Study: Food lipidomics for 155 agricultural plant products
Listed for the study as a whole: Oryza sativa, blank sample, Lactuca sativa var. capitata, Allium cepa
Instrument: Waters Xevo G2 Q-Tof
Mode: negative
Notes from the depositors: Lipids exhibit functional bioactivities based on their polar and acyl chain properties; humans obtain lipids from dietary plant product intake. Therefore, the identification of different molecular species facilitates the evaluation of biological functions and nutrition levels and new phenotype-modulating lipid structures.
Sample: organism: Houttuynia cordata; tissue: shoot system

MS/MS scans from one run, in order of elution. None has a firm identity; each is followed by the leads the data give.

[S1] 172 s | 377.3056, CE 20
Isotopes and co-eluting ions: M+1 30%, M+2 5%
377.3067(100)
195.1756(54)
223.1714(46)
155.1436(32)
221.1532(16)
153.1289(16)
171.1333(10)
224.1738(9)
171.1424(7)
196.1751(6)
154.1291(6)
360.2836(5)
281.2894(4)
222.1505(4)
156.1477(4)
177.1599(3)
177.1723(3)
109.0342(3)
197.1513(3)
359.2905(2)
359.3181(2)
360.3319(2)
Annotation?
Best ion formula, uncertain: C24H41O3-.
Peaks:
  m/z 153.1289 C10H17O-
  m/z 155.1436 C10H19O-
  m/z 195.1756 C13H23O- loss of C11H18O2
  m/z 221.1532 C14H21O2- loss of C10H20O
  m/z 223.1714 C14H23O2- loss of C10H18O
  m/z 377.3067 C24H41O3- (precursor)

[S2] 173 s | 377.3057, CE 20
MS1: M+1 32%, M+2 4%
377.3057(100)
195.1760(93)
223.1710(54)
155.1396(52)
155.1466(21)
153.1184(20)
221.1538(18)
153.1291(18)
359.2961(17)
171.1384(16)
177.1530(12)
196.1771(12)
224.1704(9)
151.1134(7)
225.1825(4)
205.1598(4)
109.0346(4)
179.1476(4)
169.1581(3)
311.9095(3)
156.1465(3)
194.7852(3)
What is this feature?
Best ion formula, uncertain: C24H41O3-.
Peaks:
  m/z 151.1134 C10H15O-
  m/z 153.1291 C10H17O-
  m/z 171.1384 C10H19O2-
  m/z 195.1760 C13H23O- loss of C11H18O2
  m/z 205.1598 C14H21O- loss of C10H20O2
  m/z 221.1538 C14H21O2- loss of C10H20O
  m/z 223.1710 C14H23O2- loss of C10H18O
  m/z 359.2961 C24H39O2- loss of H2O
  m/z 377.3057 C24H41O3- (precursor)

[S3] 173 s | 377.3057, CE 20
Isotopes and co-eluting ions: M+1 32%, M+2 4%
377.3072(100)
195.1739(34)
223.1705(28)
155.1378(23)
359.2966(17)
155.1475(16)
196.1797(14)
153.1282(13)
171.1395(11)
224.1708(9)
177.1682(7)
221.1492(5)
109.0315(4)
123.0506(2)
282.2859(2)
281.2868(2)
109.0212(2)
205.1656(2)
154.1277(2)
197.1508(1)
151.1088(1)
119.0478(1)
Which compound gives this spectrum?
Best ion formula, uncertain: C24H41O3-. A better scan would help confirm this.
Peaks:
  m/z 153.1282 C10H17O-
  m/z 171.1395 C10H19O2-
  m/z 195.1739 C13H23O- loss of C11H18O2
  m/z 223.1705 C14H23O2- loss of C10H18O
  m/z 359.2966 C24H39O2- loss of H2O
  m/z 377.3072 C24H41O3- (precursor)

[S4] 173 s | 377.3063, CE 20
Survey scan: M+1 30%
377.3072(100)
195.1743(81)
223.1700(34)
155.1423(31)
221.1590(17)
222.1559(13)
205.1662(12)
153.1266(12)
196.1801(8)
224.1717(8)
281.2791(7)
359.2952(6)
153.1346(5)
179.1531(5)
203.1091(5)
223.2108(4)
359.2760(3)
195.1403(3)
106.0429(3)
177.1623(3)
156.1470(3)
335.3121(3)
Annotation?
Best ion formula, uncertain: C24H41O3-. A better scan would help confirm this.
Peaks:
  m/z 195.1743 C13H23O- loss of C11H18O2
  m/z 223.1700 C14H23O2- loss of C10H18O
  m/z 359.2952 C24H39O2- loss of H2O
  m/z 377.3072 C24H41O3- (precursor)

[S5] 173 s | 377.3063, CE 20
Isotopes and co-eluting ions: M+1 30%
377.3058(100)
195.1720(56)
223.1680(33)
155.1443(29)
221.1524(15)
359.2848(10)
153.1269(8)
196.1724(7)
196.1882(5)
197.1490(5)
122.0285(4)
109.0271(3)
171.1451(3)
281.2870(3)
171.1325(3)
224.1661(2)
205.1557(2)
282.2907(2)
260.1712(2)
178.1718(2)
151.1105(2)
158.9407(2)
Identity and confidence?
Best ion formula, uncertain: C24H41O3-. A better scan would help confirm this.

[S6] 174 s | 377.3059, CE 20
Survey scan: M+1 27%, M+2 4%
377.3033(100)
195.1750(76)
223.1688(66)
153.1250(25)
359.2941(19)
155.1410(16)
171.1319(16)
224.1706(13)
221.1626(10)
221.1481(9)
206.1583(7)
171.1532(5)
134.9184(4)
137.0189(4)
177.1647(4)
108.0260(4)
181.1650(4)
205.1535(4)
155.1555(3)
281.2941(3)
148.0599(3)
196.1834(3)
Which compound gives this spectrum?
Best ion formula, uncertain: C24H41O3-.
Peaks:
  m/z 177.1647 C13H21-
  m/z 195.1750 C13H23O- loss of C11H18O2
  m/z 223.1688 C14H23O2- loss of C10H18O
  m/z 359.2941 C24H39O2- loss of H2O
  m/z 377.3033 C24H41O3- (precursor)

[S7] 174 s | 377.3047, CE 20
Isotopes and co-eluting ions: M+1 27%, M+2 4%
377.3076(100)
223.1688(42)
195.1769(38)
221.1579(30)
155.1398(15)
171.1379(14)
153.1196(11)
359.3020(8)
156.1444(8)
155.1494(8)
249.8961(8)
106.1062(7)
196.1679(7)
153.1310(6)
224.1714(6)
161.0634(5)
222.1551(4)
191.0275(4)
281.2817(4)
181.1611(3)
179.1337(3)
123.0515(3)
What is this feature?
Best ion formula, uncertain: C24H41O3-. A better scan would help confirm this.

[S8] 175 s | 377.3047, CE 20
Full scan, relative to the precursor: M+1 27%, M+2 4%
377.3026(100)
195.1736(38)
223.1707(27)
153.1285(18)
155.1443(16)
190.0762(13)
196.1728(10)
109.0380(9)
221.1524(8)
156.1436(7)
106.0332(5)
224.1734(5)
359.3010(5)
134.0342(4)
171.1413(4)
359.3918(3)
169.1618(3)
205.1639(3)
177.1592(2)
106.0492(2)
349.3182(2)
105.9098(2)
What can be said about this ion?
Best ion formula, uncertain: C24H41O3-. A better scan would help confirm this.

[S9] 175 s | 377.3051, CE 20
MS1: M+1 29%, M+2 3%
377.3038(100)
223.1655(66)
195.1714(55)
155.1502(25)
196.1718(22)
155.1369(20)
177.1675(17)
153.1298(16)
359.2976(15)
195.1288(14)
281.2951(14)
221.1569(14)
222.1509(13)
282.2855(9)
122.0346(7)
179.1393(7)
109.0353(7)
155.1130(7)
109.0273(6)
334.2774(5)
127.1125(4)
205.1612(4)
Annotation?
Best ion formula, uncertain: C24H41O3-. Much of the strong signal is not assigned to this ion.

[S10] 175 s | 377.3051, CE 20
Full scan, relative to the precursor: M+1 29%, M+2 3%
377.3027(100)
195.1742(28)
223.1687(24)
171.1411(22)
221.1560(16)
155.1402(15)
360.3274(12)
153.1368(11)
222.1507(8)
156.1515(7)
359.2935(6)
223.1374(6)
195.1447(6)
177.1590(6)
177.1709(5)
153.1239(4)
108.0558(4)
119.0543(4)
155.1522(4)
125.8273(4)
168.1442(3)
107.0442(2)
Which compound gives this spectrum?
Best ion formula, uncertain: C24H41O3-.

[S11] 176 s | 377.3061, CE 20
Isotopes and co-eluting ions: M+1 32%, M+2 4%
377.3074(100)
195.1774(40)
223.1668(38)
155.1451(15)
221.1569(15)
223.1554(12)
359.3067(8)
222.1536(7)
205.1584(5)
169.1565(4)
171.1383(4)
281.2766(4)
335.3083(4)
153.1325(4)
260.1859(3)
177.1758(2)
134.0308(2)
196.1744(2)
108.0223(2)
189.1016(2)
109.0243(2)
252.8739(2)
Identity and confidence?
Best ion formula, uncertain: C24H41O3-. A better scan would help confirm this.

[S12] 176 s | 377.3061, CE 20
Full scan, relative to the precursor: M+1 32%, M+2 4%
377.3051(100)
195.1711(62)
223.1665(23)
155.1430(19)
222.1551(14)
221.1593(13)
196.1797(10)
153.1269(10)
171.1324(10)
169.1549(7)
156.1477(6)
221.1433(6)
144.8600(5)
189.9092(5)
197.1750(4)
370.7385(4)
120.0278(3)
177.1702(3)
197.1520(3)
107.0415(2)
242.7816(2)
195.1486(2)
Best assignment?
Best ion formula, uncertain: C24H41O3-. A better scan would help confirm this. Much of the strong signal is not assigned to this ion.

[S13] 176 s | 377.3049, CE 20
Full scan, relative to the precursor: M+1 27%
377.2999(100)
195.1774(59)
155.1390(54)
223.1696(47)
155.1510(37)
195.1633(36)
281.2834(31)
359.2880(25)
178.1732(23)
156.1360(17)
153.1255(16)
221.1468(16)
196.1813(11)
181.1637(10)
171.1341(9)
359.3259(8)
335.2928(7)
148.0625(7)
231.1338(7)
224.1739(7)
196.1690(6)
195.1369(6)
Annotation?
Mass differences fit C2H2O to 335.2928.

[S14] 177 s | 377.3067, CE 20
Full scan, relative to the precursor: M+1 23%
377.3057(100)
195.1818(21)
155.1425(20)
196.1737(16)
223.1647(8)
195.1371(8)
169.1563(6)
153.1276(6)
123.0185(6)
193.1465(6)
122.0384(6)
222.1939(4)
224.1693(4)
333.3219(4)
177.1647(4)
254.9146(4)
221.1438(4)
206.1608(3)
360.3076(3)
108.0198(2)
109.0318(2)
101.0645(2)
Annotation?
Best ion formula, uncertain: C24H41O3-.

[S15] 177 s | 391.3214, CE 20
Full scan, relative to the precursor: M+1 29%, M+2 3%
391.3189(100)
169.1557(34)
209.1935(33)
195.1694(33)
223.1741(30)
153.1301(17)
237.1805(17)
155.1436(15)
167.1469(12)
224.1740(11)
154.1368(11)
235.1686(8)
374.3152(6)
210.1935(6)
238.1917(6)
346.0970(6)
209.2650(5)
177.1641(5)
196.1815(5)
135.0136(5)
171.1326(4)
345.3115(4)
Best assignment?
Best ion formula, uncertain: C25H43O3-. A better scan would help confirm this. Much of the strong signal is not assigned to this ion.

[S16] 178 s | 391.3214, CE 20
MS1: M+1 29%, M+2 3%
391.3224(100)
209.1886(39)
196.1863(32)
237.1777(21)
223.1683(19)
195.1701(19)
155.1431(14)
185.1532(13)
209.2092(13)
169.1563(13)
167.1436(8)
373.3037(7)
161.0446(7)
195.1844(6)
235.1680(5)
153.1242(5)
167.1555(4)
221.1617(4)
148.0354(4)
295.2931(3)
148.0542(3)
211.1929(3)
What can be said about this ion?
Best ion formula, uncertain: C25H43O3-.

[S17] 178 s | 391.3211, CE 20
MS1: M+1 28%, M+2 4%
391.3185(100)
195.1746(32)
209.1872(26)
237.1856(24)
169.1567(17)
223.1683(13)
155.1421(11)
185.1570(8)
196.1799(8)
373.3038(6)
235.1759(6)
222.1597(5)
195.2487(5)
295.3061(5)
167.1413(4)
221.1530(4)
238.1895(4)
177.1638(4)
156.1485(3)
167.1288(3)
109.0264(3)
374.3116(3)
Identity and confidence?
Best ion formula, uncertain: C25H43O3-. A better scan would help confirm this.

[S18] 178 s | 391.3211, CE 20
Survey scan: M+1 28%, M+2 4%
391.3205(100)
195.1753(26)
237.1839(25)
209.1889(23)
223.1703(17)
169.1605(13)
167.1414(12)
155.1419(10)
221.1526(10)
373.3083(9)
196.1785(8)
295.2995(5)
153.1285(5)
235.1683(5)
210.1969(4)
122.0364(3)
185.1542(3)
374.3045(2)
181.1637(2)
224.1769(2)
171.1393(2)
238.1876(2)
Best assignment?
Best ion formula, uncertain: C25H43O3-. A better scan would help confirm this.

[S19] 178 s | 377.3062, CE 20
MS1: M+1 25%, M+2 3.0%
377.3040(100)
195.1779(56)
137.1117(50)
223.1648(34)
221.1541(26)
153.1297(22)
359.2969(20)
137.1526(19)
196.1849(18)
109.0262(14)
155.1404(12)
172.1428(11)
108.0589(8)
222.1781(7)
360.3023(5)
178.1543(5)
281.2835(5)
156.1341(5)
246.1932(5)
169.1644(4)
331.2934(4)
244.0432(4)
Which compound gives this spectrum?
Best ion formula, uncertain: C24H41O3-. Much of the strong signal is not assigned to this ion.

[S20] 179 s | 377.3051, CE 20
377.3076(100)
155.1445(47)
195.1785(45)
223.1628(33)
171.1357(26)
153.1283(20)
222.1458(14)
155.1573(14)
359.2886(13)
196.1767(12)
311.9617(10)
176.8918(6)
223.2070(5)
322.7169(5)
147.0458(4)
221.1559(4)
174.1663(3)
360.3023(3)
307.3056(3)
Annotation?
Best ion formula, uncertain: C24H41O3-.

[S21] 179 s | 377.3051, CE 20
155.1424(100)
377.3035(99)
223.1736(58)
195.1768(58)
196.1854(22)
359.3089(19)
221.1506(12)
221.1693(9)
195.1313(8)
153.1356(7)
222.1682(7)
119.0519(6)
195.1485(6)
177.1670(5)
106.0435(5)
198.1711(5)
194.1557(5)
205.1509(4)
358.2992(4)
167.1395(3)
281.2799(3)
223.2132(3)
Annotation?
Best ion formula, uncertain: C24H41O3-. A better scan would help confirm this. Much of the strong signal is not assigned to this ion.

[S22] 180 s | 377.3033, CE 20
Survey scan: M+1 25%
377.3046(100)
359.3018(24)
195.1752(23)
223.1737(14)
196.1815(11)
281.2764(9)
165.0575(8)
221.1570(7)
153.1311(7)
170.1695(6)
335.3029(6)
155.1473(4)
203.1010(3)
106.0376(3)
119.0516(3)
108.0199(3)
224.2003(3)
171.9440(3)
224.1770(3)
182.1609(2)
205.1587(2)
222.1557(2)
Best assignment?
Best ion formula, uncertain: C24H41O3-. A better scan would help confirm this.
